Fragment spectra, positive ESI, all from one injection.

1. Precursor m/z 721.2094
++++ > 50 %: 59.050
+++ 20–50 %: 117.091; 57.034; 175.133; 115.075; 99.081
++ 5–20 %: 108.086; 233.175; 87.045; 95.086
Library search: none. Formula: undetermined. Small ions: 117.091 C6H13O2+, 115.075 C6H11O2+, 99.081 C6H11O+, 95.086 C7H11+, 87.045 C4H7O2+. Retention time: 12.9 min.

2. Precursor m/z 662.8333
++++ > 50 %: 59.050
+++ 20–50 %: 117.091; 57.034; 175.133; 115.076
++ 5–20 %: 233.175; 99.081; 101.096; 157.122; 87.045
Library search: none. Formula: undetermined. Small ions: 117.091 C6H13O2+, 115.076 C6H11O2+, 101.096 C6H13O+, 99.081 C6H11O+, 87.045 C4H7O2+. Retention time: 12.3 min.

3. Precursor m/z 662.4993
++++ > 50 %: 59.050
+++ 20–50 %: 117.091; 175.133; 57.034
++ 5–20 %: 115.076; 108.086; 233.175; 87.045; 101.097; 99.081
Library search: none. Formula: undetermined. Small ions: 117.091 C6H13O2+, 115.076 C6H11O2+, 101.097 C6H13O+, 99.081 C6H11O+, 87.045 C4H7O2+. Retention time: 12.3 min.

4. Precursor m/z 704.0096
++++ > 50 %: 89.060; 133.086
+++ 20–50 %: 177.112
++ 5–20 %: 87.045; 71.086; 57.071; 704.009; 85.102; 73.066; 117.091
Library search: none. Formula: undetermined. Small ions: 133.086 C6H13O3+, 89.060 C4H9O2+, 87.045 C4H7O2+, 85.102 C6H13+, 73.066 C4H9O+, 71.086 C5H11+. Retention time: 12.5 min.

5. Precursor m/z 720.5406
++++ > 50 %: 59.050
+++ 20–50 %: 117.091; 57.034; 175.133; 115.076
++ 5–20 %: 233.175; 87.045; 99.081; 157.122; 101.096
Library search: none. Formula: undetermined. Small ions: 117.091 C6H13O2+, 115.076 C6H11O2+, 101.096 C6H13O+, 99.081 C6H11O+, 87.045 C4H7O2+. Retention time: 12.9 min.

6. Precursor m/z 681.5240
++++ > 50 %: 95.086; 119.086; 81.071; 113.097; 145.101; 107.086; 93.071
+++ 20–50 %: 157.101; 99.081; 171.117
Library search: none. Formula: undetermined. Small ions: 157.101 C12H13+, 119.086 C9H11+, 113.097 C7H13O+, 107.086 C8H11+, 99.081 C6H11O+, 95.086 C7H11+, 93.071 C7H9+, 81.071 C6H9+. Retention time: 13.3 min.

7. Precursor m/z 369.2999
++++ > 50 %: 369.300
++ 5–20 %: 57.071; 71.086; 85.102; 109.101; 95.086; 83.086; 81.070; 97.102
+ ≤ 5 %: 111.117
C22H41O4+; most likely C22H40O4 as [M+H]+. No structure assigned. Estimated probability 0.74. Retention time: 13.2 min.
Candidates for C22H40O4 [M+H]+, with the chance of each: 27% [(3S)-2-oxooxolan-3-yl] octadecanoate, CCCCCCCCCCCCCCCCCC(=O)OC1CCOC1=O; 73% something else
Assigned peaks: m/z 57.071 C4H9+; m/z 71.086 C5H11+; m/z 81.070 C6H9+; m/z 83.086 C6H11+; m/z 85.102 C6H13+; m/z 95.086 C7H11+; m/z 97.102 C7H13+; m/z 109.101 C8H13+; m/z 111.117 C8H15+; m/z 369.300 C22H41O4+ precursor

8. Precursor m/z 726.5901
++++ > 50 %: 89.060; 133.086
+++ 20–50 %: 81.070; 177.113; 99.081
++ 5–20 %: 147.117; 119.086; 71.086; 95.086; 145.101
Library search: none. Formula: undetermined. Small ions: 133.086 C6H13O3+, 119.086 C9H11+, 99.081 C6H11O+, 95.086 C7H11+, 89.060 C4H9O2+, 81.070 C6H9+, 71.086 C5H11+. Retention time: 12.6 min.

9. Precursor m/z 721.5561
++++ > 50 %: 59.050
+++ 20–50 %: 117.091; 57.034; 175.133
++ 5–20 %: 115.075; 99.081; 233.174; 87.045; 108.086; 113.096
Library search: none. Formula: undetermined. Small ions: 117.091 C6H13O2+, 113.096 C7H13O+, 99.081 C6H11O+, 87.045 C4H7O2+. Retention time: 12.8 min.

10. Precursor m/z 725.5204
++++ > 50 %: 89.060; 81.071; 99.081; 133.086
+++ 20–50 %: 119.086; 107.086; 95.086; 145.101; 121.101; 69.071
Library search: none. Formula candidates: C41H73O10+ (score 0.75, explains 80%). If right, neutral C41H72O10, [M+H]+. If C41H73O10+: fragment formulas: 145.101 C11H13+, 121.101 C9H13+, 119.086 C9H11+, 107.086 C8H11+, 99.081 C6H11O+, 95.086 C7H11+, 81.071 C6H9+, 69.071 C5H9+. Retention time: 12.5 min.

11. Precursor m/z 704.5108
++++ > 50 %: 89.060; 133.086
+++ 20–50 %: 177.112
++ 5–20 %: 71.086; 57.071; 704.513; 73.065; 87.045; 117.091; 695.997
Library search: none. Formula: undetermined. Small ions: 133.086 C6H13O3+, 117.091 C6H13O2+, 89.060 C4H9O2+, 87.045 C4H7O2+, 73.065 C4H9O+, 71.086 C5H11+. Retention time: 12.5 min.

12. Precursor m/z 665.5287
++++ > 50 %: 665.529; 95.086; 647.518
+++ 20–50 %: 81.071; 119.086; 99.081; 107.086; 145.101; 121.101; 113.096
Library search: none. Formula: undetermined. Small ions: 145.101 C11H13+, 121.101 C9H13+, 119.086 C9H11+, 113.096 C7H13O+, 107.086 C8H11+, 99.081 C6H11O+, 95.086 C7H11+, 81.071 C6H9+. Retention time: 13.3 min.

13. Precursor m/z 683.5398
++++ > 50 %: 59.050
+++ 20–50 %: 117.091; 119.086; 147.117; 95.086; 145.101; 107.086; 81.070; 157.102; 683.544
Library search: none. Formula: undetermined. Small ions: 157.102 C12H13+, 147.117 C11H15+, 145.101 C11H13+, 119.086 C9H11+, 117.091 C6H13O2+, 107.086 C8H11+, 95.086 C7H11+, 81.070 C6H9+. Retention time: 12.3 min.

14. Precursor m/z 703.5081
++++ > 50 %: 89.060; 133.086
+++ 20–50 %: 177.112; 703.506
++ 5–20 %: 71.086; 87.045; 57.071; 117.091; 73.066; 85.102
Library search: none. Formula: undetermined. Small ions: 117.091 C6H13O2+, 89.060 C4H9O2+, 87.045 C4H7O2+, 85.102 C6H13+, 73.066 C4H9O+, 71.086 C5H11+, 57.071 C4H9+. Retention time: 12.5 min.

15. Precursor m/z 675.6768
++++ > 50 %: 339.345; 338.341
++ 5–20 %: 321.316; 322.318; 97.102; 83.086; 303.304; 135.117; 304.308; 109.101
The ion is C44H87N2O2+. Much of the strong signal is not assigned to this ion. Retention time: 12.9 min.

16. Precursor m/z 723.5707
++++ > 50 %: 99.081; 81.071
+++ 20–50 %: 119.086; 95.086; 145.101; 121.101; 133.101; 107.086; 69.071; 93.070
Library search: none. Formula: undetermined. Small ions: 121.101 C9H13+, 119.086 C9H11+, 107.086 C8H11+, 99.081 C6H11O+, 95.086 C7H11+, 93.070 C7H9+, 81.071 C6H9+, 69.071 C5H9+. Retention time: 12.5 min.

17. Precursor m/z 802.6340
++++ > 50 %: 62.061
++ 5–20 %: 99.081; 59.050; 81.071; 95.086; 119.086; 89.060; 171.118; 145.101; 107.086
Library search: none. Formula: undetermined. Small ions: 171.118 C13H15+, 119.086 C9H11+, 107.086 C8H11+, 99.081 C6H11O+, 95.086 C7H11+, 89.060 C4H9O2+, 81.071 C6H9+. Retention time: 12.2 min.

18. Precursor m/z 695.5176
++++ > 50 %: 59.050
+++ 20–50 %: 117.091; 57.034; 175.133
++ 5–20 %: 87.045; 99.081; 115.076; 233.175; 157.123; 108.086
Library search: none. Formula: undetermined. Small ions: 157.123 C9H17O2+, 117.091 C6H13O2+, 115.076 C6H11O2+, 99.081 C6H11O+, 87.045 C4H7O2+. Retention time: 12.2 min.

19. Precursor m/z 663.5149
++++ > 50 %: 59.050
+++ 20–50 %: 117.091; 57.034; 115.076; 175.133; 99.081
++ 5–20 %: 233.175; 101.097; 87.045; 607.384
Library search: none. Formula: undetermined. Small ions: 117.091 C6H13O2+, 115.076 C6H11O2+, 101.097 C6H13O+, 99.081 C6H11O+, 87.045 C4H7O2+. Retention time: 12.3 min.

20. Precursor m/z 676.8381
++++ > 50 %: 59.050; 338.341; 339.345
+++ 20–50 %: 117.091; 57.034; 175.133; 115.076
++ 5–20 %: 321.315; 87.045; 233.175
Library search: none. Formula: undetermined. Small ions: 117.091 C6H13O2+, 115.076 C6H11O2+, 87.045 C4H7O2+. Retention time: 12.2 min.

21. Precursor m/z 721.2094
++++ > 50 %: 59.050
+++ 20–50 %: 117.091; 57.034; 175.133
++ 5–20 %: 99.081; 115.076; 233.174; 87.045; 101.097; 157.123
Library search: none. Formula: undetermined. Small ions: 157.123 C9H17O2+, 117.091 C6H13O2+, 115.076 C6H11O2+, 101.097 C6H13O+, 99.081 C6H11O+, 87.045 C4H7O2+. Retention time: 12.3 min.

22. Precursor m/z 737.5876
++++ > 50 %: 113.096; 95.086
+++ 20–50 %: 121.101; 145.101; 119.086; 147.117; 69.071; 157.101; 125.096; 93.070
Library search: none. Formula: undetermined. Small ions: 145.101 C11H13+, 125.096 C8H13O+, 121.101 C9H13+, 119.086 C9H11+, 113.096 C7H13O+, 95.086 C7H11+, 93.070 C7H9+, 69.071 C5H9+. Retention time: 13.3 min.

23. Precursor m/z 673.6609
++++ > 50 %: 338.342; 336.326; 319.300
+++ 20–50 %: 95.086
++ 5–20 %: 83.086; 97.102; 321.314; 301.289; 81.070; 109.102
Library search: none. Formula: undetermined. Small ions: 109.102 C8H13+, 97.102 C7H13+, 95.086 C7H11+, 83.086 C6H11+, 81.070 C6H9+. Retention time: 12.4 min.

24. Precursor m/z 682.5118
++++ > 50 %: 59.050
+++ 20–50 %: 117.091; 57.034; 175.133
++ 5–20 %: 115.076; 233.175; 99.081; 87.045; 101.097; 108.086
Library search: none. Formula: undetermined. Small ions: 117.091 C6H13O2+, 115.076 C6H11O2+, 101.097 C6H13O+, 99.081 C6H11O+, 87.045 C4H7O2+. Retention time: 12.4 min.

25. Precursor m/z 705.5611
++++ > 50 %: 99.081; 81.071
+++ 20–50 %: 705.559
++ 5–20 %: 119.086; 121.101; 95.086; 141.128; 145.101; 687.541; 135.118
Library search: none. Formula candidates: C50H73O2+ (score 0.55, explains 71%). If right, neutral C50H72O2, [M+H]+. If C50H73O2+: fragment formulas: 145.101 C11H13+, 141.128 C9H17O+, 135.118 C10H15+, 121.101 C9H13+, 119.086 C9H11+, 99.081 C6H11O+, 95.086 C7H11+, 81.071 C6H9+. Retention time: 12.9 min.

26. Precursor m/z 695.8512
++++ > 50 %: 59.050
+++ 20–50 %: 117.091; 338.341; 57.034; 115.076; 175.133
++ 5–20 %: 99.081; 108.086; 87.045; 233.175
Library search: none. Formula: undetermined. Small ions: 117.091 C6H13O2+, 115.076 C6H11O2+, 99.081 C6H11O+, 87.045 C4H7O2+. Retention time: 12.2 min.

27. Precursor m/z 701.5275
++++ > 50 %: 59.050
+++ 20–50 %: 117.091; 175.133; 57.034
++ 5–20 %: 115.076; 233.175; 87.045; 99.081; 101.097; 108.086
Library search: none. Formula: undetermined. Small ions: 117.091 C6H13O2+, 115.076 C6H11O2+, 101.097 C6H13O+, 99.081 C6H11O+, 87.045 C4H7O2+. Retention time: 12.6 min.

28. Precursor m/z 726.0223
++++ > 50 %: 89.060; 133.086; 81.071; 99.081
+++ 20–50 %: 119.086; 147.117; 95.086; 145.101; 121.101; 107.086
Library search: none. Formula: undetermined. Small ions: 133.086 C6H13O3+, 121.101 C9H13+, 119.086 C9H11+, 107.086 C8H11+, 99.081 C6H11O+, 95.086 C7H11+, 89.060 C4H9O2+, 81.071 C6H9+. Retention time: 12.5 min.

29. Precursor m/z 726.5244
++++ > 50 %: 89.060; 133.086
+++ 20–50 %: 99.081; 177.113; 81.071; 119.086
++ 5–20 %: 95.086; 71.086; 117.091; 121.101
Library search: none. Formula: undetermined. Small ions: 133.086 C6H13O3+, 121.101 C9H13+, 119.086 C9H11+, 117.091 C6H13O2+, 99.081 C6H11O+, 95.086 C7H11+, 89.060 C4H9O2+, 81.071 C6H9+. Retention time: 12.5 min.

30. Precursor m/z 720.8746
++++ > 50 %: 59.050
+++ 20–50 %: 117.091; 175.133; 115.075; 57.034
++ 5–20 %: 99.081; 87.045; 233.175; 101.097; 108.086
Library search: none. Formula: undetermined. Small ions: 117.091 C6H13O2+, 115.075 C6H11O2+, 101.097 C6H13O+, 99.081 C6H11O+, 87.045 C4H7O2+. Retention time: 12.9 min.

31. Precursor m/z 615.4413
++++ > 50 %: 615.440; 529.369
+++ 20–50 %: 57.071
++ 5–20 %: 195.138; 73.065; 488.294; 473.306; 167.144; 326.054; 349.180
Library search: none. Formula: undetermined. Small ions: 167.144 C11H19O+, 73.065 C4H9O+. Retention time: 12.2 min.

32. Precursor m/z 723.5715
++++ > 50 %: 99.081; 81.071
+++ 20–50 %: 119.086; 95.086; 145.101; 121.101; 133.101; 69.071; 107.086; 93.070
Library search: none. Formula: undetermined. Small ions: 133.101 C10H13+, 121.101 C9H13+, 119.086 C9H11+, 107.086 C8H11+, 99.081 C6H11O+, 95.086 C7H11+, 93.070 C7H9+, 81.071 C6H9+. Retention time: 13.0 min.

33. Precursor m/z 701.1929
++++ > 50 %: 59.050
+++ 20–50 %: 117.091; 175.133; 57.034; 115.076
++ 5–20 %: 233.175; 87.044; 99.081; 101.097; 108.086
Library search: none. Formula: undetermined. Small ions: 117.091 C6H13O2+, 115.076 C6H11O2+, 101.097 C6H13O+, 99.081 C6H11O+, 87.044 C4H7O2+. Retention time: 12.6 min.

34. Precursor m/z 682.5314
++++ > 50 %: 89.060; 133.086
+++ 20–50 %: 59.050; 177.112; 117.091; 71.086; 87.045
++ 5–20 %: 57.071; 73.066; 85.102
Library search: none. Formula: undetermined. Small ions: 117.091 C6H13O2+, 89.060 C4H9O2+, 87.045 C4H7O2+, 85.102 C6H13+, 73.066 C4H9O+, 71.086 C5H11+. Retention time: 12.6 min.

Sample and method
Species: Natronolimnobius baerhuensis
Acquired on: Q Exactive
Strain: JCM 12253
Material: archaeal cells, intact polar lipids
Study: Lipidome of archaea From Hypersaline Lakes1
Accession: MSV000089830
